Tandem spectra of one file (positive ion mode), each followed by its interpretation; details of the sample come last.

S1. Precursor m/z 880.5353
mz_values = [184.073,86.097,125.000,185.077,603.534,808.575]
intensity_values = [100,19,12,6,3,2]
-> Best ion formula, uncertain: C45H80NNaO12P+. Another ion of the same compound would help confirm this. Retention 7.3 min.

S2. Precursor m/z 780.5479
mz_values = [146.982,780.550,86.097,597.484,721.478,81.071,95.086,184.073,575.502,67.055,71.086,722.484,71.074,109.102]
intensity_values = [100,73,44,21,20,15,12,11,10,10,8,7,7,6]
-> C42H80NNaO8P+; most likely C42H80NO8P as [M+Na]+. No structure assigned. Likely class: Glycerophospholipids. Retention 7.5 min.

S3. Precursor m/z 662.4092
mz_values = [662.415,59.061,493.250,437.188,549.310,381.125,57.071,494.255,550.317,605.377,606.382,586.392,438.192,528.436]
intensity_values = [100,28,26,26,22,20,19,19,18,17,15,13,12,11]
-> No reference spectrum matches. No confident formula. Small ions: 59.061 C2H7N2+, 57.071 C4H9+. Retention 8.0 min.

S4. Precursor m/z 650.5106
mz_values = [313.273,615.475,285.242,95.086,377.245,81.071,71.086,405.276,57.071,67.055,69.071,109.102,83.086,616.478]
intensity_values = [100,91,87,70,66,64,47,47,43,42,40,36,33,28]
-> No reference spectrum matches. Candidate ion formulas, none certain: C35H73NO7P+ 0.59. The first would be C35H72NO7P as [M+H]+. Precursor loses H2O + NH3 to 615.475. Small ions: 95.086 C7H11+, 81.071 C6H9+, 71.086 C5H11+. Retention 8.2 min.

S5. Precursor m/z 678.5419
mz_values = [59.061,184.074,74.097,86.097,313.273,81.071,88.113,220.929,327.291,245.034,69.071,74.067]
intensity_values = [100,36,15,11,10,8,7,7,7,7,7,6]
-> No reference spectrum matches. No confident formula. Small ions: 86.097 C5H12N+, 74.097 C4H12N+, 59.061 C2H7N2+. Retention 8.2 min.

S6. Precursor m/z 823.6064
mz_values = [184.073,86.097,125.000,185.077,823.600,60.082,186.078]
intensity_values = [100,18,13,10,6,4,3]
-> Best ion formula, uncertain: C47H85NO8P+. What was isolated is the M+1 isotope of that ion. Retention 8.6 min.

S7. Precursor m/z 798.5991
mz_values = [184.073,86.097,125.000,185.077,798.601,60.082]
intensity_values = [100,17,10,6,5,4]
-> Best ion formula, uncertain: C45H85NO8P+. Retention 8.8 min.

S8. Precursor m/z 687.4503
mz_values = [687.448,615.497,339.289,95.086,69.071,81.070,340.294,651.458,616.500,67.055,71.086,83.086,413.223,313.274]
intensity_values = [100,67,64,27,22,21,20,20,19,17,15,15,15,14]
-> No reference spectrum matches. No confident formula. Small ions: 95.086 C7H11+, 81.070 C6H9+, 69.071 C5H9+. Retention 10.6 min.

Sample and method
Sample origin: Homo sapiens
Sample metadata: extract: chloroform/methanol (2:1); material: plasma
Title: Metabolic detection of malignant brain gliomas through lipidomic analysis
